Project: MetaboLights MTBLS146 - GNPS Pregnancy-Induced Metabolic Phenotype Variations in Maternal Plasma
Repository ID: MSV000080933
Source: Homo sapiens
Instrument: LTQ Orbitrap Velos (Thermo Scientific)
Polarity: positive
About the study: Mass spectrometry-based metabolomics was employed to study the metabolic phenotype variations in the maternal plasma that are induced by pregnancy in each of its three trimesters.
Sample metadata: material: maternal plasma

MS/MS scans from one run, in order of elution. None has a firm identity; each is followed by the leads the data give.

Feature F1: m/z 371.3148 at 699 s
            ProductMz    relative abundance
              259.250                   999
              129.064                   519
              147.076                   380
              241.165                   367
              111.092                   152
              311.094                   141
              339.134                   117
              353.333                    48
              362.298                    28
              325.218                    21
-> Ion formula probably C22H43O4+. A better scan would help confirm this. Some main peaks are unassigned, so the spectrum may be mixed.

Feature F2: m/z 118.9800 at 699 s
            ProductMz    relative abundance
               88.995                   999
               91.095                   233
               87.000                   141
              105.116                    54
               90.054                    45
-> Likely inorganic or metal-containing ion. A better scan would help confirm this. Estimated probability 0.78.

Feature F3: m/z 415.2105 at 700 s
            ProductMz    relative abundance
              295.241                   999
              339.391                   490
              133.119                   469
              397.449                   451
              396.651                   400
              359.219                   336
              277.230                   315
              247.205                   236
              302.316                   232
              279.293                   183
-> Ion formula probably C24H31O6+. A better scan would help confirm this. Some main peaks are unassigned, so the spectrum may be mixed.

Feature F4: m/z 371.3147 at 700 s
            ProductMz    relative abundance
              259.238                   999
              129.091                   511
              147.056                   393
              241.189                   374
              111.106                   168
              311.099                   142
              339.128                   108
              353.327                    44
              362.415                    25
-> Ion formula probably C22H43O4+. A better scan would help confirm this. Some main peaks are unassigned, so the spectrum may be mixed.

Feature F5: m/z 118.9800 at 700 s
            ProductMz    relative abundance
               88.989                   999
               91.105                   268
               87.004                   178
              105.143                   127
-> Likely inorganic or metal-containing ion. A better scan would help confirm this. Estimated probability 0.78.

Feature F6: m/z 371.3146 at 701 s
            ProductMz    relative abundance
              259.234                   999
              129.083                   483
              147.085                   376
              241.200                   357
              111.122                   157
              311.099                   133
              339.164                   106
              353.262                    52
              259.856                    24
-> Ion formula probably C22H43O4+. A better scan would help confirm this. Some main peaks are unassigned, so the spectrum may be mixed.

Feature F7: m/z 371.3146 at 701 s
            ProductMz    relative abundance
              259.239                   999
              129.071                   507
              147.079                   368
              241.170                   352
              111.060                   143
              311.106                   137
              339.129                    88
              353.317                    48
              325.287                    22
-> Ion formula probably C22H43O4+. A better scan would help confirm this. Some main peaks are unassigned, so the spectrum may be mixed.

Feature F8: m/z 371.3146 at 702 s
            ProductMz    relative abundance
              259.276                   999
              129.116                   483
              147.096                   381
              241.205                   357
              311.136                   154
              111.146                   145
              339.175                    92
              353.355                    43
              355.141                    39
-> Ion formula probably C22H43O4+. A better scan would help confirm this. Some main peaks are unassigned, so the spectrum may be mixed.
